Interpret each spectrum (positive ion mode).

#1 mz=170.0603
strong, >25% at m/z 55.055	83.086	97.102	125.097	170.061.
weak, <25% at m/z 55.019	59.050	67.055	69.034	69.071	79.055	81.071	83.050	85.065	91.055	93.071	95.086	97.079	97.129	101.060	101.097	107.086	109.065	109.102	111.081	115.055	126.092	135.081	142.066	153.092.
Tentative composition C11H8NO+. May be an in-source fragment. Some main peaks are unassigned, so the spectrum may be mixed. RT = 12.8 min

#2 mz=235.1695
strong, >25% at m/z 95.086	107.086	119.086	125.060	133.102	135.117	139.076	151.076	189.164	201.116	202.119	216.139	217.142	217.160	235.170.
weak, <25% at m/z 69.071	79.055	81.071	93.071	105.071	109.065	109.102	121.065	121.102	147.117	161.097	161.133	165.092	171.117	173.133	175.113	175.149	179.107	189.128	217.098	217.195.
Likely formula C15H22O2 ([M+H]+, ion C15H23O2+). Estimated probability 0.94. RT = 12.6 min.
Annotated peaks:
m/z 69.071 C5H9+
m/z 79.055 C6H7+
m/z 81.071 C6H9+
m/z 93.071 C7H9+
m/z 95.086 C7H11+
m/z 105.071 C8H9+
m/z 107.086 C8H11+
m/z 109.065 C7H9O+
m/z 109.102 C8H13+
m/z 119.086 C9H11+
m/z 121.065 C8H9O+
m/z 121.102 C9H13+
m/z 125.060 C7H9O2+
m/z 133.102 C10H13+
m/z 135.117 C10H15+
m/z 139.076 C8H11O2+ loss of C7H12
m/z 147.117 C11H15+ loss of C4H8O2
m/z 151.076 C9H11O2+ loss of C6H12
m/z 161.097 C11H13O+ loss of C4H10O
m/z 161.133 C12H17+ loss of C3H6O2
m/z 165.092 C10H13O2+ loss of C5H10
m/z 171.117 C13H15+ loss of C2H8O2
m/z 173.133 C13H17+ loss of C2H6O2
m/z 175.113 C12H15O+ loss of C3H8O
m/z 175.149 C13H19+ loss of C2H4O2
m/z 179.107 C11H15O2+ loss of C4H8
m/z 189.128 C13H17O+ loss of C2H6O
m/z 189.164 C14H21+ loss of CH2O2
m/z 217.160 C15H21O+ loss of H2O
m/z 235.170 precursor

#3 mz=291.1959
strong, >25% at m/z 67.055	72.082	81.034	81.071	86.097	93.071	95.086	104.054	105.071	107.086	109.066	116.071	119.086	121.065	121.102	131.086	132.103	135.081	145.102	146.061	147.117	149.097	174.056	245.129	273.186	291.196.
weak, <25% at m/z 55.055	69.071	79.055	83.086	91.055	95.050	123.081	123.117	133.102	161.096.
Losses from the precursor: H2O to 273.186. By mass alone: 147.117 C11H15+, 145.102 C11H13+, 133.102 C10H13+, 131.086 C10H11+, 123.117 C9H15+, 123.081 C8H11O+, 121.102 C9H13+, 121.065 C8H9O+, 119.086 C9H11+, 109.066 C7H9O+, 107.086 C8H11+, 105.071 C8H9+, 95.086 C7H11+, 95.050 C6H7O+, 93.071 C7H9+, 91.055 C7H7+, 86.097 C5H12N+, 83.086 C6H11+, 81.071 C6H9+, 81.034 C5H5O+, 79.055 C6H7+, 72.082 C4H10N+, 69.071 C5H9+, 67.055 C5H7+, 55.055 C4H7+. Possible markers: 91.055 (benzyl or tropylium), 86.097 (leucine or isoleucine immonium). Formula: undetermined. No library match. RT = 12.6 min

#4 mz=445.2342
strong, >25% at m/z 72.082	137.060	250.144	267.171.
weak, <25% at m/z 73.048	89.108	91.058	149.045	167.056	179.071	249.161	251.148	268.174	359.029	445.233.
Tentatively JBIR-94, COc1cc(CCC(=O)NCCCCNC(=O)CCc2ccc(O)c(OC)c2)ccc1O (C24H32N2O6, [M+H]+). Estimated probability 0.70. RT = 12.7 min.
Chance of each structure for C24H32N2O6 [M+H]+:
JBIR-94, COc1cc(CCC(=O)NCCCCNC(=O)CCc2ccc(O)c(OC)c2)ccc1O, p=70%
none of these, p=30%
Annotated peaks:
m/z 72.082 C4H10N+
m/z 137.060 C8H9O2+
m/z 179.071 C10H11O3+
m/z 250.144 C14H20NO3+
m/z 267.171 C14H23N2O3+
m/z 445.233 precursor

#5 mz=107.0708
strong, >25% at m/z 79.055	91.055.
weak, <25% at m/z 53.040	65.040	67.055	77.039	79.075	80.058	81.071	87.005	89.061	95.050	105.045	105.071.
Ion formula C4H11O3+; adduct and structure open. A better scan would help confirm this. Some main peaks are unassigned, so the spectrum may be mixed. RT = 12.7 min

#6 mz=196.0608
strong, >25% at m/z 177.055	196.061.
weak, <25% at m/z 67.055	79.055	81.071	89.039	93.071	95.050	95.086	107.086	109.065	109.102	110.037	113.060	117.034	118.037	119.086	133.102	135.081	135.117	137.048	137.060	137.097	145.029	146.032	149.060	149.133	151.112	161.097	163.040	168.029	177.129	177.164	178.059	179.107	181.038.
Tentative composition C9H10NO4+. This spectrum alone may not be enough to confirm it. RT = 12.7 min

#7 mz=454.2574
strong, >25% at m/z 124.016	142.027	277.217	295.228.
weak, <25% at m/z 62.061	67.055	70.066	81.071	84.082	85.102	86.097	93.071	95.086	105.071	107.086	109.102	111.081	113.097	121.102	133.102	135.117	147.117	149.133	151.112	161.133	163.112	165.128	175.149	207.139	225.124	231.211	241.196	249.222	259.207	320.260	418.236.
By mass alone: 161.133 C12H17+, 149.133 C11H17+, 147.117 C11H15+, 135.117 C10H15+, 133.102 C10H13+, 121.102 C9H13+, 113.097 C7H13O+, 111.081 C7H11O+, 109.102 C8H13+, 107.086 C8H11+, 105.071 C8H9+, 95.086 C7H11+, 93.071 C7H9+, 85.102 C6H13+, 84.082 C5H10N+, 81.071 C6H9+, 70.066 C4H8N+, 62.061 C2H8NO+. Formula candidates: C20H41NO8P+ 0.41. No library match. RT = 12.6 min

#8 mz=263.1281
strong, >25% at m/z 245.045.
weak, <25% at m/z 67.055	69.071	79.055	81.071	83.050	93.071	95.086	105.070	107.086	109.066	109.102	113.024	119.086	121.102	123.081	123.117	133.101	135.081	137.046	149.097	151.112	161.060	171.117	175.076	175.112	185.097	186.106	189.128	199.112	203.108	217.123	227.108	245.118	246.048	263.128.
Ion formula C15H19O4+; adduct and structure open. Some main peaks are unassigned, so the spectrum may be mixed. RT = 12.6 min

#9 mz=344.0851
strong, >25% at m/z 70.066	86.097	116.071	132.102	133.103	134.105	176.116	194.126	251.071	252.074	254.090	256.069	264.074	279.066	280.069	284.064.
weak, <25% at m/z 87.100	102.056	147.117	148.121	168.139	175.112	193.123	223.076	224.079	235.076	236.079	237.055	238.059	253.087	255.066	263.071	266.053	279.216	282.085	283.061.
Losses from the precursor: C2H4O2 to 284.064, CH2O2 + H2O to 280.069. By mass alone: 116.071 C5H10NO2+, 102.056 C4H8NO2+, 86.097 C5H12N+, 70.066 C4H8N+. Possible markers: 86.097 (leucine or isoleucine immonium), 70.066 (proline immonium). Formula: undetermined. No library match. RT = 12.6 min

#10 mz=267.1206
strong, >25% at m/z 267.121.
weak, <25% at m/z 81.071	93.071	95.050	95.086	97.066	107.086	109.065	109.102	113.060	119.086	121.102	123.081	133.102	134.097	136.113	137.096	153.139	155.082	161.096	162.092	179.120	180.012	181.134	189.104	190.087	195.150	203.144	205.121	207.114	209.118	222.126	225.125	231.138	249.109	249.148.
Ion formula C12H20NaO5+; adduct and structure open. Another ion of the same compound would help confirm this. RT = 12.8 min

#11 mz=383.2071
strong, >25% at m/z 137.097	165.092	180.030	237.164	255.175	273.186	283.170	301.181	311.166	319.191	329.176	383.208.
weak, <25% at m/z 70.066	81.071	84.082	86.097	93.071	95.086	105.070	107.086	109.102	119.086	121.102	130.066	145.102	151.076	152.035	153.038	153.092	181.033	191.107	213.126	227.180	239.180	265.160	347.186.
Losses from the precursor: 2 H2O to 347.186, 3 H2O to 329.176, CH2O2 + H2O to 319.191. By mass alone: 145.102 C11H13+, 130.066 C9H8N+, 121.102 C9H13+, 119.086 C9H11+, 109.102 C8H13+, 107.086 C8H11+, 105.070 C8H9+, 95.086 C7H11+, 93.071 C7H9+, 86.097 C5H12N+, 84.082 C5H10N+, 81.071 C6H9+, 70.066 C4H8N+. Possible markers: 86.097 (leucine or isoleucine immonium). Formula: undetermined. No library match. RT = 12.7 min

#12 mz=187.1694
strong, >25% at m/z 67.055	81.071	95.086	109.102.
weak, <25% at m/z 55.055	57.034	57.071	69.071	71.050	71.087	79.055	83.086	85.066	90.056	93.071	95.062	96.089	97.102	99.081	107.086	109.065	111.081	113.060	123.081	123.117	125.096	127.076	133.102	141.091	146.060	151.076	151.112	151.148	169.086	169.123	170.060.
Likely formula C11H22O2 ([M+H]+, ion C11H23O2+). Estimated probability 0.81. RT = 12.6 min.
Annotated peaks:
m/z 55.055 C4H7+
m/z 67.055 C5H7+
m/z 69.071 C5H9+
m/z 71.050 C4H7O+
m/z 81.071 C6H9+
m/z 83.086 C6H11+
m/z 95.086 C7H11+ loss of C4H12O2
m/z 99.081 C6H11O+ loss of C5H12O
m/z 109.102 C8H13+ loss of C3H10O2
m/z 123.117 C9H15+ loss of C2H8O2

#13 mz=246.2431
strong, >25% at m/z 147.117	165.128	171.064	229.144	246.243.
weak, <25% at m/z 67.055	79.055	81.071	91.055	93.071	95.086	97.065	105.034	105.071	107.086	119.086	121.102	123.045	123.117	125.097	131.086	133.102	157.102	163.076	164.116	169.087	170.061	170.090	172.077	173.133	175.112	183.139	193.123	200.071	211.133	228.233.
Tentative composition C14H32NO2+. This spectrum alone may not be enough to confirm it. Some main peaks are unassigned, so the spectrum may be mixed. RT = 12.7 min

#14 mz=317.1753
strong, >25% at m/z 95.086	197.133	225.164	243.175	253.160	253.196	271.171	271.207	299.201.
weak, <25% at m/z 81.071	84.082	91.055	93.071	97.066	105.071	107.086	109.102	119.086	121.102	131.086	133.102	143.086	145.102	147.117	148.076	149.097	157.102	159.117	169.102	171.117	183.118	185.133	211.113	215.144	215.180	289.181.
Losses from the precursor: CH2O2 to 271.171, CH2O2 + H2O to 253.160, C2H2O3 to 243.175, C5H8O4 to 185.133. By mass alone: 171.117 C13H15+, 169.102 C13H13+, 159.117 C12H15+, 157.102 C12H13+, 147.117 C11H15+, 145.102 C11H13+, 143.086 C11H11+, 133.102 C10H13+, 131.086 C10H11+, 121.102 C9H13+, 119.086 C9H11+, 109.102 C8H13+, 107.086 C8H11+, 105.071 C8H9+, 97.066 C6H9O+, 95.086 C7H11+, 93.071 C7H9+, 91.055 C7H7+, 84.082 C5H10N+, 81.071 C6H9+. Formula: undetermined. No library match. RT = 12.6 min

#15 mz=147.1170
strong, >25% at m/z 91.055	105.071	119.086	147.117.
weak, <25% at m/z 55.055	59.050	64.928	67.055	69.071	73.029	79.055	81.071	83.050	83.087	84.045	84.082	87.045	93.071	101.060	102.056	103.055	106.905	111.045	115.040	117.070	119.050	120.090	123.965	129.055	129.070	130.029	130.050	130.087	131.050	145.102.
Losses from the precursor: C2H4 to 119.086, C3H6 to 105.071, C4H8 to 91.055, C6H6 to 69.071. By mass alone: 119.086 C9H11+, 105.071 C8H9+, 93.071 C7H9+, 91.055 C7H7+, 81.071 C6H9+, 79.055 C6H7+, 69.071 C5H9+, 67.055 C5H7+, 55.055 C4H7+. Possible markers: 91.055 (benzyl or tropylium). Formula: undetermined. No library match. RT = 12.7 min

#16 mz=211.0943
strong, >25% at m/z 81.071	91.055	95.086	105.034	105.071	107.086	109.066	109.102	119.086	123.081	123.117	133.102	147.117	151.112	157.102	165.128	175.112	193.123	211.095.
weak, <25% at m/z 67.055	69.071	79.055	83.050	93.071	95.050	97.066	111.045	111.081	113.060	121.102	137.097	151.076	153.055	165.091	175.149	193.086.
Likely formula C9H16O4 ([M+Na]+, ion C9H16NaO4+). Another ion of the same compound would help confirm this. Estimated probability 0.91. RT = 12.8 min.
Annotated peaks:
m/z 67.055 C5H7+
m/z 69.071 C5H9+
m/z 79.055 C6H7+
m/z 81.071 C6H9+
m/z 83.050 C5H7O+
m/z 91.055 C7H7+
m/z 93.071 C7H9+
m/z 95.050 C6H7O+
m/z 95.086 C7H11+
m/z 97.066 C6H9O+
m/z 105.034 C7H5O+
m/z 105.071 C8H9+
m/z 107.086 C8H11+
m/z 109.066 C7H9O+
m/z 109.102 C8H13+
m/z 111.045 C6H7O2+
m/z 111.081 C7H11O+
m/z 113.060 C6H9O2+ loss of C3H7NaO2
m/z 119.086 C9H11+ loss of H5NaO4
m/z 123.081 C8H11O+ loss of CH5NaO3
m/z 137.097 C9H13O+ loss of H3NaO3
m/z 151.076 C9H11O2+ loss of H5NaO2
m/z 211.095 precursor

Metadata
Source: Mus musculus
Instrument: Q-Exactive
Study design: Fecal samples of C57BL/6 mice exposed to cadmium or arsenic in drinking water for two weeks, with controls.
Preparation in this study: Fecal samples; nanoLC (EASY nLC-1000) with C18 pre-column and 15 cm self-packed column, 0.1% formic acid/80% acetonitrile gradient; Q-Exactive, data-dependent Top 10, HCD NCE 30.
This injection: method: nanoLC Q-Exactive positive DDA; material: feces; strain: C57BL/6; time: 2 weeks exposure; medium: drinking water
Data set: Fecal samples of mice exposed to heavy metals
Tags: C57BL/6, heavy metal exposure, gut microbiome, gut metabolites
